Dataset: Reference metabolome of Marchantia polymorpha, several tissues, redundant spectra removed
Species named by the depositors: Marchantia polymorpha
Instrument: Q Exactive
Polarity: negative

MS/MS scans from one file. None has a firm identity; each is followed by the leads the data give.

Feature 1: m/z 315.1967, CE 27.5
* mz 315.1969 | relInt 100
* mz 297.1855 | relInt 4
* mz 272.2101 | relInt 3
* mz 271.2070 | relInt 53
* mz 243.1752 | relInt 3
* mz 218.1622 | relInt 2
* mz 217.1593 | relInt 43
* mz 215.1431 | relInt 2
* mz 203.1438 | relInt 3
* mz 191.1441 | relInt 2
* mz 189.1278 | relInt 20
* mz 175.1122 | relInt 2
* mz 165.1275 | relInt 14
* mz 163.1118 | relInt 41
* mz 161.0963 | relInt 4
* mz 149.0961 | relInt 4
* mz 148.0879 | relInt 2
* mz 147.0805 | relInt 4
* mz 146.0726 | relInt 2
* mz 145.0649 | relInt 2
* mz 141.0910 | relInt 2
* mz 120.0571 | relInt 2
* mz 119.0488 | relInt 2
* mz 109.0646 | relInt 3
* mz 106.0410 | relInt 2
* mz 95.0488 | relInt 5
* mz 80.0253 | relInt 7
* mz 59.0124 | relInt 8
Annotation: Losses from the precursor: CO2 to 271.2070. Low-mass fragments fit 80.0253 C3H2N3-.

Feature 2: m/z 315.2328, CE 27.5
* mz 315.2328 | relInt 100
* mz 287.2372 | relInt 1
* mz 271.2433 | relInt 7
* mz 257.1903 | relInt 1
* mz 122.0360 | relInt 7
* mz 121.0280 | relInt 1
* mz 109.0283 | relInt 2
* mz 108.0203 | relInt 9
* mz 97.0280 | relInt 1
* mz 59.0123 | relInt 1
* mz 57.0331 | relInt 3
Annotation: C21H31O2-; most likely C21H32O2 as [M-H]-. No structure assigned.

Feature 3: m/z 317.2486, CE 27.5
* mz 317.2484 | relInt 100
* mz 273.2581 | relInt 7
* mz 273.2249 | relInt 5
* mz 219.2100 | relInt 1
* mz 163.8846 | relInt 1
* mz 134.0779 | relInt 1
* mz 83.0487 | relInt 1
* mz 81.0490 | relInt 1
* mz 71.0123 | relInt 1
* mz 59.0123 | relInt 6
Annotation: Composition C21H33O2-; not identified further.

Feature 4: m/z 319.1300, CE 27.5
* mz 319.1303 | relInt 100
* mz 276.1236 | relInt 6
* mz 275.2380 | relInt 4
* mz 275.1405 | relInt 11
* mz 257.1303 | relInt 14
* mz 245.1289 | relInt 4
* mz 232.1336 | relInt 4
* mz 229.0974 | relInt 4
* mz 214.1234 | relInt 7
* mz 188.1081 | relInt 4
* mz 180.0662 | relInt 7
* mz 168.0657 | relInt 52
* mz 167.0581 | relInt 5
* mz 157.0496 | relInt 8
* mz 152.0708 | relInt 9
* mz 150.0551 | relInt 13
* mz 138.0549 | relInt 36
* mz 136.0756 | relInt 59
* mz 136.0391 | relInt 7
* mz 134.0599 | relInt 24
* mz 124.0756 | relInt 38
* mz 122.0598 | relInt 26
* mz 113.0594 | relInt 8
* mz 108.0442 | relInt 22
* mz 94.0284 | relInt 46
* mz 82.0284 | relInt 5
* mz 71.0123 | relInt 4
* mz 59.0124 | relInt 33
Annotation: Ion formula probably C16H19N2O5-.

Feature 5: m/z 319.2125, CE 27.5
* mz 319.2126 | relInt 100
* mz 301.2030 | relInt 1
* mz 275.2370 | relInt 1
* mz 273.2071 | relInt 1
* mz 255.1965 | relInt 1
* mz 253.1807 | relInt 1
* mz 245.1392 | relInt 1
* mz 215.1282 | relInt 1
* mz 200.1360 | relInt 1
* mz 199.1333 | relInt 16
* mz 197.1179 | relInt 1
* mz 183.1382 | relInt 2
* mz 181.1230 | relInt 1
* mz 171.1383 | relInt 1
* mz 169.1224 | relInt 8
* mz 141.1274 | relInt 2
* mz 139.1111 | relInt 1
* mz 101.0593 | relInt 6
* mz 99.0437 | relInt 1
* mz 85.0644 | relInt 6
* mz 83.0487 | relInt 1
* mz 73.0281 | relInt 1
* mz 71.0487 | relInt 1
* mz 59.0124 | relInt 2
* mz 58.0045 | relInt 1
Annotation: Ion formula probably C16H31O6-.

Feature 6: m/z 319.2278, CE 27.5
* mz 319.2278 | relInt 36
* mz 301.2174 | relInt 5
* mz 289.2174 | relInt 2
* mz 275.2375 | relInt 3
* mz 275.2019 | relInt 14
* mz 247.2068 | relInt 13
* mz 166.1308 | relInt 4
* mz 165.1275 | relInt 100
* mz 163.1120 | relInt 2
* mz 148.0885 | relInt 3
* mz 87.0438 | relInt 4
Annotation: Composition C20H31O3-; not identified further.

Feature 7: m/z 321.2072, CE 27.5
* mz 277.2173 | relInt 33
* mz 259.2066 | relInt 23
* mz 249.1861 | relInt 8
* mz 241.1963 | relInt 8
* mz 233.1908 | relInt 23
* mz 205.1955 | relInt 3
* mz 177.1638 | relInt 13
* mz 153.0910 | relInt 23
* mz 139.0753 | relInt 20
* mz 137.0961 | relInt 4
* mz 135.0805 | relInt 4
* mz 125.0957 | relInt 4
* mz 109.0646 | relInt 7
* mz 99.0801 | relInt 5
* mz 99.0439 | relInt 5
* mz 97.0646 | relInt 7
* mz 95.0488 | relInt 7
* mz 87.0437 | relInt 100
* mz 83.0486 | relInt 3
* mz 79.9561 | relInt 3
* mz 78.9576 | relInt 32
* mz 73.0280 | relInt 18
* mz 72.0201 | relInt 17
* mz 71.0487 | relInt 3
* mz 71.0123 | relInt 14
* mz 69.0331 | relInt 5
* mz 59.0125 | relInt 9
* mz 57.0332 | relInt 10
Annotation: Composition C19H29O4-; not identified further.

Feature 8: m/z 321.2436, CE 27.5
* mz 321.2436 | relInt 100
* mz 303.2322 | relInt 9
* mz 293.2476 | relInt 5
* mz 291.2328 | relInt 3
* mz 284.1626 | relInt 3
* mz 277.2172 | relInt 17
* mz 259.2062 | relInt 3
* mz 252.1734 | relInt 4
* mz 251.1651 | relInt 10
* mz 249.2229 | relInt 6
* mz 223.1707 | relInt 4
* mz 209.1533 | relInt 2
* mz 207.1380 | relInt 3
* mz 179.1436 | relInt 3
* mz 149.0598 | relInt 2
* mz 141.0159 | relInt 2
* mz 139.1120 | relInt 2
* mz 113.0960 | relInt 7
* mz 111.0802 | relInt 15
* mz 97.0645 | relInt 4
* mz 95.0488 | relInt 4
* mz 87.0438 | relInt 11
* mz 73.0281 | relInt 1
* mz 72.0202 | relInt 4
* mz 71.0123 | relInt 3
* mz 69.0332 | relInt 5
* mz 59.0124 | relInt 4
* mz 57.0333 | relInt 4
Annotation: C20H33O3-; most likely C20H34O3 as [M-H]-. No structure assigned.
